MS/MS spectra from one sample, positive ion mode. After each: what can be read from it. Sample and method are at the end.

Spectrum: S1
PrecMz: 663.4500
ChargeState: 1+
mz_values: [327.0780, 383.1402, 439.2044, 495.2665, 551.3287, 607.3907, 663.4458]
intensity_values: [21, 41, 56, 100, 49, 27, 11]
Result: [M+H]+ of C42H63O4P, probably Tris(2,4-di-tert-butylphenyl)phosphate, CC(C)(C)c1ccc(OP(=O)(Oc2ccc(C(C)(C)C)cc2C(C)(C)C)Oc2ccc(C(C)(C)C)cc2C(C)(C)C)c(C(C)(C)C)c1. Observed at 7.2 min.
Chance of each structure for C42H63O4P [M+H]+: Tris(2,4-di-tert-butylphenyl)phosphate, CC(C)(C)c1ccc(OP(=O)(Oc2ccc(C(C)(C)C)cc2C(C)(C)C)Oc2ccc(C(C)(C)C)cc2C(C)(C)C)c(C(C)(C)C)c1, p=77%; tris(3,5-ditert-butylphenyl) phosphate, CC(C)(C)c1cc(OP(=O)(Oc2cc(C(C)(C)C)cc(C(C)(C)C)c2)Oc2cc(C(C)(C)C)cc(C(C)(C)C)c2)cc(C(C)(C)C)c1, p=4%; not listed, p=19%
Annotated peaks: 327.0780 = C18H16O4P+; 383.1402 = C22H24O4P+; 439.2044 = C26H32O4P+; 495.2665 = C30H40O4P+; 551.3287 = C34H48O4P+; 607.3907 = C38H56O4P+ (loss of C4H8)

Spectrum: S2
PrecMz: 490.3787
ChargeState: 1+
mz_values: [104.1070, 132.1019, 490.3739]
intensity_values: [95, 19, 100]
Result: Fragments with one fitting formula: 132.1019 C6H14NO2+, 104.1070 C5H14NO+. Possible markers: 104.1070 (choline). No confident formula. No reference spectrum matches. Observed at 6.0 min.

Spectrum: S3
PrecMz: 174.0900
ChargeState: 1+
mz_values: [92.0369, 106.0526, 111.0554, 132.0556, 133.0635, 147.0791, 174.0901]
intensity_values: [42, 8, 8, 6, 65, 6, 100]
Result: Fragments with one fitting formula: 132.0556 C7H6N3+. No confident formula. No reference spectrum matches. Observed at 6.7 min.

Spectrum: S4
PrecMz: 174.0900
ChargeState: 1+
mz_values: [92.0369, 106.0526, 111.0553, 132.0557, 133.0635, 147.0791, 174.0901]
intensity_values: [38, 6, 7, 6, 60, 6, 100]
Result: Fragments with one fitting formula: 132.0557 C7H6N3+. No confident formula. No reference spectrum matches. Observed at 6.8 min.

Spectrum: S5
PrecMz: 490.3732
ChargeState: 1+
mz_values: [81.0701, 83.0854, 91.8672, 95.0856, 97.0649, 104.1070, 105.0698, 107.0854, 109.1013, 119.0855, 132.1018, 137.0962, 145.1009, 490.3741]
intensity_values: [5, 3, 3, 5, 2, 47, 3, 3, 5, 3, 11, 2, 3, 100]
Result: [M+H]+ of C26H51NO7; a weak lead is LDGCC 16:0, CCCCCCCCCCCCCCCC(=O)OCC(O)COC(OCC[N+](C)(C)C)C(=O)[O-] or something close to it. A better scan would help confirm this. Observed at 6.5 min.
Chance of each structure for C26H51NO7 [M+H]+: LDGCC 16:0, CCCCCCCCCCCCCCCC(=O)OCC(O)COC(OCC[N+](C)(C)C)C(=O)[O-], p=64%; not listed, p=36%
Annotated peaks: 81.0701 = C6H9+; 83.0854 = C6H11+; 95.0856 = C7H11+; 97.0649 = C6H9O+; 104.1070 = C5H14NO+; 105.0698 = C8H9+; 107.0854 = C8H11+; 109.1013 = C8H13+; 119.0855 = C9H11+; 132.1018 = C6H14NO2+; 137.0962 = C9H13O+; 490.3741 = precursor

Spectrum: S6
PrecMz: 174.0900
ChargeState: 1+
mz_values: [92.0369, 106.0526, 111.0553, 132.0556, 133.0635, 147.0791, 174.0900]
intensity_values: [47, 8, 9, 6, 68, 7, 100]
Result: Precursor loses HCN to 147.0791. Fragments with one fitting formula: 132.0556 C7H6N3+. No confident formula. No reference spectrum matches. Observed at 6.4 min.

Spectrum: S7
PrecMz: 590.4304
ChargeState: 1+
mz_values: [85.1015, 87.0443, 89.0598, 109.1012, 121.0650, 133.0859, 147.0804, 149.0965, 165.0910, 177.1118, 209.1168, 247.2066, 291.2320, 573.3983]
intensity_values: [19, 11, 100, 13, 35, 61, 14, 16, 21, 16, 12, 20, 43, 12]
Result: Fragments with one fitting formula: 149.0965 C10H13O+, 121.0650 C8H9O+, 109.1012 C8H13+, 89.0598 C4H9O2+, 87.0443 C4H7O2+, 85.1015 C6H13+. Possible markers: 89.0598 (polyethylene glycol unit). No confident formula. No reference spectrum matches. Observed at 6.1 min.

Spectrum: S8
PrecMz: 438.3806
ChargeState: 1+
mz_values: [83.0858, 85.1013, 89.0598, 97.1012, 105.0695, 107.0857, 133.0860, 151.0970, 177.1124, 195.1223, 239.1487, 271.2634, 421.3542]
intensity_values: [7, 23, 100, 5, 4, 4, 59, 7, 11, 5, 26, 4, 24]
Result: Ion C23H52NO6+, likely [M+NH4]+ of C23H48O6; structure open. A better scan would help confirm this. Observed at 6.5 min.
Chance of each structure for C23H48O6 [M+NH4]+: 2-[2-[2-[2-(2-tridecoxyethoxy)ethoxy]ethoxy]ethoxy]ethanol, CCCCCCCCCCCCCOCCOCCOCCOCCOCCO, p=27%; not listed, p=73%
Annotated peaks: 83.0858 = C6H11+; 85.1013 = C6H13+; 97.1012 = C7H13+; 105.0695 = C8H9+; 107.0857 = C8H11+; 151.0970 = C6H15O4+; 195.1223 = C8H19O5+; 239.1487 = C10H23O6+; 421.3542 = C23H49O6+ (loss of NH3)

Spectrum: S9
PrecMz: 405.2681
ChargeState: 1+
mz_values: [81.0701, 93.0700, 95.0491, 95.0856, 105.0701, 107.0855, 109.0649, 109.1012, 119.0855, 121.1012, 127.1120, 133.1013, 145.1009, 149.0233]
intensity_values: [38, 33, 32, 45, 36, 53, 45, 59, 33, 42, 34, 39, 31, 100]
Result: Fragments with one fitting formula: 127.1120 C8H15O+, 121.1012 C9H13+, 119.0855 C9H11+, 109.1012 C8H13+, 109.0649 C7H9O+, 107.0855 C8H11+, 105.0701 C8H9+, 95.0856 C7H11+, 95.0491 C6H7O+, 93.0700 C7H9+, 81.0701 C6H9+. Candidate ion formulas, none certain: C21H41O5S+ (score 0.22, explains 100%). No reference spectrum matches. Observed at 6.0 min.

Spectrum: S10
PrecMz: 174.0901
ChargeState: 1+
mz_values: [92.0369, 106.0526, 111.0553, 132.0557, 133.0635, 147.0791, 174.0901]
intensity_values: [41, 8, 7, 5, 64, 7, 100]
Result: Precursor loses HCN to 147.0791. Fragments with one fitting formula: 132.0557 C7H6N3+. No confident formula. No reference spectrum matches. Observed at 7.1 min.

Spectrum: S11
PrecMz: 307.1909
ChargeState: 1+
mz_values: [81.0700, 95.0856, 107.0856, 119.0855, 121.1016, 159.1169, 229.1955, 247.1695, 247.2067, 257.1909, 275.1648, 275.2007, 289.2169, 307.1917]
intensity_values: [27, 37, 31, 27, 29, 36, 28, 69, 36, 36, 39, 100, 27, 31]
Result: Composition C18H27O4+; not identified further. Observed at 6.1 min.
Annotated peaks: 81.0700 = C6H9+; 95.0856 = C7H11+; 107.0856 = C8H11+; 119.0855 = C9H11+; 121.1016 = C9H13+; 159.1169 = C12H15+; 229.1955 = C17H25+ (loss of CH2O4); 247.1695 = C16H23O2+ (loss of C2H4O2); 275.1648 = C17H23O3+ (loss of CH4O); 307.1917 = precursor

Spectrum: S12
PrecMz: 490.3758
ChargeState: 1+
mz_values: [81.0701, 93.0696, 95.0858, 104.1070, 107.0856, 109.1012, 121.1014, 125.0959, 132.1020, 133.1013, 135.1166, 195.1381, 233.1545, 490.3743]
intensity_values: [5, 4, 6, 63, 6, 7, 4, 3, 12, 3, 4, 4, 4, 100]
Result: [M+H]+ of C26H51NO7; a weak lead is LDGCC 16:0, CCCCCCCCCCCCCCCC(=O)OCC(O)COC(OCC[N+](C)(C)C)C(=O)[O-] or something close to it. Observed at 6.2 min.
Chance of each structure for C26H51NO7 [M+H]+: LDGCC 16:0, CCCCCCCCCCCCCCCC(=O)OCC(O)COC(OCC[N+](C)(C)C)C(=O)[O-], p=66%; not listed, p=34%
Annotated peaks: 81.0701 = C6H9+; 93.0696 = C7H9+; 95.0858 = C7H11+; 104.1070 = C5H14NO+; 107.0856 = C8H11+; 109.1012 = C8H13+; 121.1014 = C9H13+; 125.0959 = C8H13O+; 132.1020 = C6H14NO2+; 135.1166 = C10H15+; 195.1381 = C12H19O2+; 233.1545 = C15H21O2+; 490.3743 = precursor

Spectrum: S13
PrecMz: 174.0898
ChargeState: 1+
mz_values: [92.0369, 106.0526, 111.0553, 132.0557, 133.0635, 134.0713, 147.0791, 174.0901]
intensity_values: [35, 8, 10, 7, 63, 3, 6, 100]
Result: Fragments with one fitting formula: 132.0557 C7H6N3+. No confident formula. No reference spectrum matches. Observed at 6.2 min.

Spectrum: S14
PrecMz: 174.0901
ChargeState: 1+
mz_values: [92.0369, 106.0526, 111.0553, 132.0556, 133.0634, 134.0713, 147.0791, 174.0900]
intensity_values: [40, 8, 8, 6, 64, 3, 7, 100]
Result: Precursor loses HCN to 147.0791. Fragments with one fitting formula: 132.0556 C7H6N3+. No confident formula. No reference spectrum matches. Observed at 6.4 min.

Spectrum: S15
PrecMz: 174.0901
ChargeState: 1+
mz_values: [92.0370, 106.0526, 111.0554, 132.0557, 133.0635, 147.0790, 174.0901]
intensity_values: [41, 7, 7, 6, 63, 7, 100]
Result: Precursor loses HCN to 147.0790. Fragments with one fitting formula: 132.0557 C7H6N3+. No confident formula. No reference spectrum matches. Observed at 7.1 min.

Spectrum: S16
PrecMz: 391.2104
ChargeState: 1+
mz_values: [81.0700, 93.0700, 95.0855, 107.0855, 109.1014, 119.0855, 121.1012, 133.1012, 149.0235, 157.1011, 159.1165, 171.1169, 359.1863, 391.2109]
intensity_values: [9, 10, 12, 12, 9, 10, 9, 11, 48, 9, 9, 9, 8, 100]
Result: Ion C22H31O6+, likely [M+H]+ of C22H30O6; structure open. Observed at 5.6 min.
Annotated peaks: 81.0700 = C6H9+; 93.0700 = C7H9+; 95.0855 = C7H11+; 107.0855 = C8H11+; 109.1014 = C8H13+; 119.0855 = C9H11+; 121.1012 = C9H13+; 149.0235 = C8H5O3+; 157.1011 = C12H13+; 159.1165 = C12H15+; 171.1169 = C13H15+; 359.1863 = C21H27O5+ (loss of CH4O); 391.2109 = precursor

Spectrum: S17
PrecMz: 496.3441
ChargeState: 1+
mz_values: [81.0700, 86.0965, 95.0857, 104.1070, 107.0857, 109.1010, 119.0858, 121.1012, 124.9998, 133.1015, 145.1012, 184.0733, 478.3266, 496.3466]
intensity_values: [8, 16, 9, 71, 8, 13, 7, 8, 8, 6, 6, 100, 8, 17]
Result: Fragments with one fitting formula: 121.1012 C9H13+, 119.0858 C9H11+, 109.1010 C8H13+, 107.0857 C8H11+, 104.1070 C5H14NO+, 95.0857 C7H11+, 86.0965 C5H12N+, 81.0700 C6H9+. Possible markers: 104.1070 (choline). Candidate ion formulas, none certain: C31H46NO4+ (score 0.29, explains 91%); C28H50NO4S+ (score 0.10, explains 91%). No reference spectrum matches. Observed at 6.1 min.

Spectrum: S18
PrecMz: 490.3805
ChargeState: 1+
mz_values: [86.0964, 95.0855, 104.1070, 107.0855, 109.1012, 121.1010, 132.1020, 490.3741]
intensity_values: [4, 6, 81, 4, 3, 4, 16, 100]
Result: Fragments with one fitting formula: 132.1020 C6H14NO2+, 104.1070 C5H14NO+, 95.0855 C7H11+, 86.0964 C5H12N+. Possible markers: 104.1070 (choline). Candidate ion formulas, none certain: C30H53NO2P+ (score 0.30, explains 100%). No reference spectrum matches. Observed at 6.1 min.

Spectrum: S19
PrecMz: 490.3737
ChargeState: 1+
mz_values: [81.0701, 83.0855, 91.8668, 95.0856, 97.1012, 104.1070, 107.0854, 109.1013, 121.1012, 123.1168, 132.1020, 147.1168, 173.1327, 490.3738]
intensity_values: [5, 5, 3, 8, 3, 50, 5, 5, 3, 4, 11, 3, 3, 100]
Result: [M+H]+ of C26H51NO7; a weak lead is LDGCC 16:0, CCCCCCCCCCCCCCCC(=O)OCC(O)COC(OCC[N+](C)(C)C)C(=O)[O-] or something close to it. Observed at 6.4 min.
Chance of each structure for C26H51NO7 [M+H]+: LDGCC 16:0, CCCCCCCCCCCCCCCC(=O)OCC(O)COC(OCC[N+](C)(C)C)C(=O)[O-], p=66%; not listed, p=34%
Annotated peaks: 81.0701 = C6H9+; 83.0855 = C6H11+; 95.0856 = C7H11+; 97.1012 = C7H13+; 104.1070 = C5H14NO+; 107.0854 = C8H11+; 109.1013 = C8H13+; 121.1012 = C9H13+; 123.1168 = C9H15+; 132.1020 = C6H14NO2+; 147.1168 = C11H15+; 173.1327 = C13H17+; 490.3738 = precursor

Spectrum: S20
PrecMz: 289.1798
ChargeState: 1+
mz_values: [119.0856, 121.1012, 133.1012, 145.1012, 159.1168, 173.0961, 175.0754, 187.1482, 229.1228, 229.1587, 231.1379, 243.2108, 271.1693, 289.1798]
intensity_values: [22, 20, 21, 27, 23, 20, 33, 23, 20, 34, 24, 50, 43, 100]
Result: Composition C18H25O3+; not identified further. Observed at 5.8 min.
Annotated peaks: 119.0856 = C9H11+; 121.1012 = C9H13+; 159.1168 = C12H15+; 173.0961 = C12H13O+; 175.0754 = C11H11O2+; 187.1482 = C14H19+; 229.1228 = C15H17O2+ (loss of C3H8O); 229.1587 = C16H21O+ (loss of C2H4O2); 231.1379 = C15H19O2+ (loss of C3H6O); 271.1693 = C18H23O2+ (loss of H2O); 289.1798 = precursor

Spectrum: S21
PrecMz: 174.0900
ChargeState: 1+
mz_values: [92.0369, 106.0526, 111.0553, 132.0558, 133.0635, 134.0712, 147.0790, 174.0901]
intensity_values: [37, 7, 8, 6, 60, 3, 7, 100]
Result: Precursor loses HCN to 147.0790. Fragments with one fitting formula: 132.0558 C7H6N3+. No confident formula. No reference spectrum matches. Observed at 6.5 min.

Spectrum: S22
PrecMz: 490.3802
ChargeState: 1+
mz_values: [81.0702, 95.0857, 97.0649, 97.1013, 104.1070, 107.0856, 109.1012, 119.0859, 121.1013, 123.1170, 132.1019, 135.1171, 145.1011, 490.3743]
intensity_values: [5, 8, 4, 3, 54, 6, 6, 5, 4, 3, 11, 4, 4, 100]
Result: Fragments with one fitting formula: 135.1171 C10H15+, 132.1019 C6H14NO2+, 123.1170 C9H15+, 121.1013 C9H13+, 119.0859 C9H11+, 109.1012 C8H13+, 107.0856 C8H11+, 104.1070 C5H14NO+, 97.1013 C7H13+, 97.0649 C6H9O+, 95.0857 C7H11+, 81.0702 C6H9+. Possible markers: 104.1070 (choline). Candidate ion formulas, none certain: C30H53NO2P+ (score 0.25, explains 100%). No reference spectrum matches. Observed at 6.3 min.

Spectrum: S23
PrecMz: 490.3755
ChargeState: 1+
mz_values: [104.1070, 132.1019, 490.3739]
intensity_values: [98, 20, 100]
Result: Likely LDGCC 16:0, CCCCCCCCCCCCCCCC(=O)OCC(O)COC(OCC[N+](C)(C)C)C(=O)[O-] or a close isomer (C26H51NO7, [M+H]+). Observed at 6.0 min.
Chance of each structure for C26H51NO7 [M+H]+: LDGCC 16:0, CCCCCCCCCCCCCCCC(=O)OCC(O)COC(OCC[N+](C)(C)C)C(=O)[O-], p=83%; not listed, p=17%
Annotated peaks: 104.1070 = C5H14NO+; 132.1019 = C6H14NO2+; 490.3739 = precursor

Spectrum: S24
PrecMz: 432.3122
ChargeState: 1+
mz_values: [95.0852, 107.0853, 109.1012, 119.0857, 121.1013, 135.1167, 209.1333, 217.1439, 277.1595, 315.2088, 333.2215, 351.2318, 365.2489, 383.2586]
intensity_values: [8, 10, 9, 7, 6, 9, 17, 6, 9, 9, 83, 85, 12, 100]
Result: Best ion formula, uncertain: C26H42NO4+. Observed at 6.4 min.
Annotated peaks: 95.0852 = C7H11+; 107.0853 = C8H11+; 109.1012 = C8H13+; 119.0857 = C9H11+; 121.1013 = C9H13+; 135.1167 = C10H15+; 209.1333 = C16H17+; 217.1439 = C11H21O4+; 333.2215 = C24H29O+ (loss of C2H13NO3); 351.2318 = C24H31O2+ (loss of C2H11NO2); 365.2489 = C25H33O2+ (loss of CH9NO2); 383.2586 = C25H35O3+ (loss of CH7NO)

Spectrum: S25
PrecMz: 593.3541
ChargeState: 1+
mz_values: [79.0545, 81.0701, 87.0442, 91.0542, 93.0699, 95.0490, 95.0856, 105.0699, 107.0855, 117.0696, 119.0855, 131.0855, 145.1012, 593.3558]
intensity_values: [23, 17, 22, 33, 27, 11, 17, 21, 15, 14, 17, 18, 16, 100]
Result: Candidate ion formulas, none certain: C29H53O12+ (score 0.75, explains 100%). If right, neutral C29H52O12, [M+H]+. Assuming C29H53O12+: fragment formulas: 131.0855 C10H11+, 119.0855 C9H11+, 117.0696 C9H9+, 107.0855 C8H11+, 105.0699 C8H9+, 95.0856 C7H11+, 95.0490 C6H7O+, 93.0699 C7H9+, 91.0542 C7H7+, 87.0442 C4H7O2+, 81.0701 C6H9+, 79.0545 C6H7+. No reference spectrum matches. Observed at 5.9 min.

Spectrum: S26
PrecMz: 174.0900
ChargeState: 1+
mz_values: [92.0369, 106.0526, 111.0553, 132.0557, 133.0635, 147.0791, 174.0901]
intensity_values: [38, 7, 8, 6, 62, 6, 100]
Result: Precursor loses HCN to 147.0791. Fragments with one fitting formula: 132.0557 C7H6N3+. No confident formula. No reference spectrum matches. Observed at 6.6 min.

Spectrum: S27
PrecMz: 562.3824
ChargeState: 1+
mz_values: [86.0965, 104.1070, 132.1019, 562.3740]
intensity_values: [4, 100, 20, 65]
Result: Fragments with one fitting formula: 132.1019 C6H14NO2+, 104.1070 C5H14NO+. Possible markers: 104.1070 (choline). No confident formula. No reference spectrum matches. Observed at 5.8 min.

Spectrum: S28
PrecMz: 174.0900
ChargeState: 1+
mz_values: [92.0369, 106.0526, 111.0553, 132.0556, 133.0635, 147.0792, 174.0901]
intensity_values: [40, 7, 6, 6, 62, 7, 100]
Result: Precursor loses HCN to 147.0792. Fragments with one fitting formula: 132.0556 C7H6N3+. No confident formula. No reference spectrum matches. Observed at 6.9 min.

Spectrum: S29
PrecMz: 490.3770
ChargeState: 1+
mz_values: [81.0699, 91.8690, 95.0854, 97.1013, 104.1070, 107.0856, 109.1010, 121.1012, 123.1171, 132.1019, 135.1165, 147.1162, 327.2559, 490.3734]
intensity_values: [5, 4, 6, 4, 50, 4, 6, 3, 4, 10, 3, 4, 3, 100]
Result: [M+H]+ of C26H51NO7; a weak lead is LDGCC 16:0, CCCCCCCCCCCCCCCC(=O)OCC(O)COC(OCC[N+](C)(C)C)C(=O)[O-] or something close to it. Observed at 6.4 min.
Chance of each structure for C26H51NO7 [M+H]+: LDGCC 16:0, CCCCCCCCCCCCCCCC(=O)OCC(O)COC(OCC[N+](C)(C)C)C(=O)[O-], p=66%; not listed, p=34%
Annotated peaks: 81.0699 = C6H9+; 95.0854 = C7H11+; 97.1013 = C7H13+; 104.1070 = C5H14NO+; 107.0856 = C8H11+; 109.1010 = C8H13+; 121.1012 = C9H13+; 123.1171 = C9H15+; 132.1019 = C6H14NO2+; 135.1165 = C10H15+; 147.1162 = C11H15+; 490.3734 = precursor

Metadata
Source given for the study: environmental samples
Mass spectrometer: Q Exactive
Preparation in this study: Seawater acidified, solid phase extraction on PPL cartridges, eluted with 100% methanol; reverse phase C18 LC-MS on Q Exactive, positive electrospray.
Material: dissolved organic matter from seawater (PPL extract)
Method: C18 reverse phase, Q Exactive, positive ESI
Extract: solid phase extraction (PPL), methanol
Study: Lab ETNP 2017 and 2018
Keywords: DOM, marine metabolomes
